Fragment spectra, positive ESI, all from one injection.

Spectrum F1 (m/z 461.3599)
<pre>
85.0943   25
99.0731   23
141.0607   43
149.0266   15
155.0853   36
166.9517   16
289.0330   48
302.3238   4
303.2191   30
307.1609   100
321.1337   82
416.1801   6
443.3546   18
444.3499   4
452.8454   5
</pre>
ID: Composition C29H49O4+; not identified further. This scan alone may not settle the call. Much of the strong signal is not assigned to this ion. Eluted at 40.0 min.

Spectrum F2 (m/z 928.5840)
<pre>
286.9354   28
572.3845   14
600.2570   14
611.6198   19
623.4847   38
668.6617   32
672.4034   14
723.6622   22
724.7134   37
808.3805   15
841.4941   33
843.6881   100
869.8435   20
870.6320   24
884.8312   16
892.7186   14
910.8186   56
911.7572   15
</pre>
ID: Ion formula probably C49H87NO13P+. This ion alone may not settle the call. Much of the strong signal is not assigned to this ion. Eluted at 42.4 min.

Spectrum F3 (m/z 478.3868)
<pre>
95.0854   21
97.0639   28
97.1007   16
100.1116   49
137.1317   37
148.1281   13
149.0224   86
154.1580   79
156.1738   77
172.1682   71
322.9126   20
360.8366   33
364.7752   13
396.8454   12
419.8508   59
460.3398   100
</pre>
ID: Ion formula probably C29H52NO4+. This ion alone may not settle the call. Eluted at 40.8 min.
Assigned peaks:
  m/z 172.1682 C10H22NO+
  m/z 156.1738 C10H22N+
  m/z 154.1580 C10H20N+
  m/z 149.0224 C8H5O3+
  m/z 137.1317 C10H17+
  m/z 97.1007 C7H13+
  m/z 97.0639 C6H9O+
  m/z 95.0854 C7H11+

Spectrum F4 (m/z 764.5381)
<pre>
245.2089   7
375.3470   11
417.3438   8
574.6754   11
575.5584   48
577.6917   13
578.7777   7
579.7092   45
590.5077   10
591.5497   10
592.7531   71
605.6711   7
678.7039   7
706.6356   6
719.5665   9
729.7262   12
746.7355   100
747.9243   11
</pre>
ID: Ion formula probably C40H79NO10P+. Much of the strong signal is not assigned to this ion. Eluted at 39.1 min.

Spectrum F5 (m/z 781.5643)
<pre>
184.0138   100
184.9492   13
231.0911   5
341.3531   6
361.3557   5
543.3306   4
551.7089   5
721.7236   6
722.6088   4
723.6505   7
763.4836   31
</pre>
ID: Tentatively the lipid PS 34:0 (C40H78NO10P, [M+NH4]+). Eluted at 42.9 min.
Assigned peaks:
  m/z 361.3557 C24H45N2+
  m/z 231.0911 C16H11N2+

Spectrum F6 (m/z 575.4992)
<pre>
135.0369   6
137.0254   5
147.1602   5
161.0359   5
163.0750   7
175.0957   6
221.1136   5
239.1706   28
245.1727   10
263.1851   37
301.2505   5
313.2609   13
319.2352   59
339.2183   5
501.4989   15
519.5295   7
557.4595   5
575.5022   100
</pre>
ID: Composition C37H67O4+; not identified further. This scan alone may not settle the call. Much of the strong signal is not assigned to this ion. Eluted at 40.1 min.

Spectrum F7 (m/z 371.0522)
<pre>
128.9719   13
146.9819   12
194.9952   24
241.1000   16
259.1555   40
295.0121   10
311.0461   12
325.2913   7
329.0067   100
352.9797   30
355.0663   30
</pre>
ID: Reads as metal adduct ion. This scan alone may not settle the call. Eluted at 42.1 min.

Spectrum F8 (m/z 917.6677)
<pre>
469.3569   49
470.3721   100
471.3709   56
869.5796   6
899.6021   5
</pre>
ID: Ion formula probably C56H92NaO8+. The selected precursor is its M+2 isotope peak. Eluted at 39.8 min.

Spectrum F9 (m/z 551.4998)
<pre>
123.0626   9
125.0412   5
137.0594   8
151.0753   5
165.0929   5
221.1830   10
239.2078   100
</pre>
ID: Composition C35H67O4+; not identified further. This scan alone may not settle the call. Eluted at 42.6 min.

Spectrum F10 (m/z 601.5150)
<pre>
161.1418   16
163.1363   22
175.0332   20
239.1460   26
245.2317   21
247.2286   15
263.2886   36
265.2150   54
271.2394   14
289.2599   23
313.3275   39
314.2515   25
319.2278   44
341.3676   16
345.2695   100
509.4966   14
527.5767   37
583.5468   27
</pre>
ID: Ion formula probably C39H69O4+. Much of the strong signal is not assigned to this ion. Eluted at 41.1 min.

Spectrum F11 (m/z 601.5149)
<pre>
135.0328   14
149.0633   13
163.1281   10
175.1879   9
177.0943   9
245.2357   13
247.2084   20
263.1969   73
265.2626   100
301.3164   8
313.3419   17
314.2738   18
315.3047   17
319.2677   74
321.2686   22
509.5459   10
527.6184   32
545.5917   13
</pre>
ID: Ion formula probably C39H69O4+. This scan alone may not settle the call. Much of the strong signal is not assigned to this ion. Eluted at 40.0 min.

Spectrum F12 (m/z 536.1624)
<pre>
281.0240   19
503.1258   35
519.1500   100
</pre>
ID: Reads as siloxane background ion. This scan alone may not settle the call. Eluted at 40.5 min.

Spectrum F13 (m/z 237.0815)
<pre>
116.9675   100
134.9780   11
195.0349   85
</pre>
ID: Probably not a sample metabolite as such: calcium adduct ion, CaC8H21O3S+. Eluted at 41.8 min.

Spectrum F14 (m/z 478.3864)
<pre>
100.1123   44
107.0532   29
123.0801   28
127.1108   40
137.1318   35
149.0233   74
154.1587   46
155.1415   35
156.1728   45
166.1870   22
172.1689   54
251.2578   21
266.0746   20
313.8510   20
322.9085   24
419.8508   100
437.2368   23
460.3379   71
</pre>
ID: Ion formula probably C29H52NO4+. This scan alone may not settle the call. Eluted at 42.0 min.

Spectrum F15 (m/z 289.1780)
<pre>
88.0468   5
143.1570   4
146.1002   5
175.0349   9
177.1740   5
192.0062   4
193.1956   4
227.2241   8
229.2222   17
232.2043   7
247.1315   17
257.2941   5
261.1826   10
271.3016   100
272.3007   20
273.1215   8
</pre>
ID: Ion formula probably C18H25O3+. Much of the strong signal is not assigned to this ion. Eluted at 39.3 min.

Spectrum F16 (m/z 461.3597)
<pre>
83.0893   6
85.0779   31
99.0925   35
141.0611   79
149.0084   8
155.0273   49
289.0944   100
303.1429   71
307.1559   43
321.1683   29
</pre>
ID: Ion formula probably C29H49O4+. This ion alone may not settle the call. Much of the strong signal is not assigned to this ion. Eluted at 42.0 min.

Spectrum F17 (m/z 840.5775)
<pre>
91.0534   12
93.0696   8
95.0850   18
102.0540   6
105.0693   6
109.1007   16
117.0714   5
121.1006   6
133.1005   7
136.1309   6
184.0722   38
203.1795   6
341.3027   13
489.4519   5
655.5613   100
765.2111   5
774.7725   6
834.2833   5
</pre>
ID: Small ions: 133.1005 C10H13+, 121.1006 C9H13+, 109.1007 C8H13+, 105.0693 C8H9+, 102.0540 C4H8NO2+, 95.0850 C7H11+, 93.0696 C7H9+, 91.0534 C7H7+. Eluted at 42.8 min.

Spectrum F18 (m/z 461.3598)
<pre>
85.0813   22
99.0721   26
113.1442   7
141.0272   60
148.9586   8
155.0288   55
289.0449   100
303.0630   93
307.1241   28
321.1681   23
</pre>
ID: Ion formula probably C29H49O4+. This ion alone may not settle the call. Much of the strong signal is not assigned to this ion. Eluted at 43.1 min.

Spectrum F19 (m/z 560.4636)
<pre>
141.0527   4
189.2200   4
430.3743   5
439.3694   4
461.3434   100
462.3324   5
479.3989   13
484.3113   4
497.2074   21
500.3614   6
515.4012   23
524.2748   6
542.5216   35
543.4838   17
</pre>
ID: Ion formula probably C35H62NO4+. This scan alone may not settle the call. Much of the strong signal is not assigned to this ion. Eluted at 41.4 min.

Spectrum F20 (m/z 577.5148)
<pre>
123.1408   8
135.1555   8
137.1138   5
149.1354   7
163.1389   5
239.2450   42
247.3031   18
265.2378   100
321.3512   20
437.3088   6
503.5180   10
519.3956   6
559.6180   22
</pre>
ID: Composition C37H69O4+; not identified further. This scan alone may not settle the call. Eluted at 42.2 min.

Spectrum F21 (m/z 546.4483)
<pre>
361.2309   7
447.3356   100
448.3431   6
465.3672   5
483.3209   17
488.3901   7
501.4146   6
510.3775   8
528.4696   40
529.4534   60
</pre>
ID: Ion formula probably C34H60NO4+. This scan alone may not settle the call. Eluted at 42.5 min.

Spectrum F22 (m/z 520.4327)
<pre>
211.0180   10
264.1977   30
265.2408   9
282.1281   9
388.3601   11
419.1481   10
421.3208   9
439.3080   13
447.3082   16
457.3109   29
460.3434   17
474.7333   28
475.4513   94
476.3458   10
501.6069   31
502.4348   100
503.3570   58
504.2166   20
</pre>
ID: Ion formula probably C32H58NO4+. This scan alone may not settle the call. Much of the strong signal is not assigned to this ion. Eluted at 39.3 min.

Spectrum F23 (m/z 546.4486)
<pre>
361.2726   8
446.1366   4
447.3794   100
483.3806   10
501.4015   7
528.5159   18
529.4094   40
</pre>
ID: Ion formula probably C34H60NO4+. Eluted at 41.5 min.
Assigned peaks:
  m/z 483.3806 C32H51O3+ (loss of C2H9NO)
  m/z 447.3794 C29H51O3+ (loss of C5H9NO)
  m/z 361.2726 C23H37O3+

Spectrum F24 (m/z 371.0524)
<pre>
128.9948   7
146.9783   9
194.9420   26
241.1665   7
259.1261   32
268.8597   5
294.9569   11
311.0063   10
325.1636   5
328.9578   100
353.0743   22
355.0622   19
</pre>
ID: Reads as metal adduct ion. This scan alone may not settle the call. Eluted at 40.3 min.

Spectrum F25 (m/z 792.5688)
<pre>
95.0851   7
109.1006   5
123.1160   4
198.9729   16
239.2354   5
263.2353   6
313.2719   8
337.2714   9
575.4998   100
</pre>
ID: Ion formula probably C42H83NO10P+. Eluted at 39.5 min.
Assigned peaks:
  m/z 575.4998 C37H67O4+
  m/z 337.2714 C21H37O3+
  m/z 313.2719 C19H37O3+
  m/z 263.2353 C18H31O+
  m/z 239.2354 C16H31O+
  m/z 123.1160 C9H15+
  m/z 109.1006 C8H13+
  m/z 95.0851 C7H11+

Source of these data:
Organism or sample type: Mus musculus
MS platform: LTQ Orbitrap Velos Pro
Preparation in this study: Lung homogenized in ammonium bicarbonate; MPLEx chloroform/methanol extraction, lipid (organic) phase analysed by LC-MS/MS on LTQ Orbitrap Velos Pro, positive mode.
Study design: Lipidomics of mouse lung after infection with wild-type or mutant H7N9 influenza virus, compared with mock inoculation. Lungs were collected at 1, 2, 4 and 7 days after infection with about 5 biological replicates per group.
Sample metadata: method: lipidomics LC-MS/MS positive mode, LTQ Orbitrap Velos Pro; material: lung; time: 4 days
Study: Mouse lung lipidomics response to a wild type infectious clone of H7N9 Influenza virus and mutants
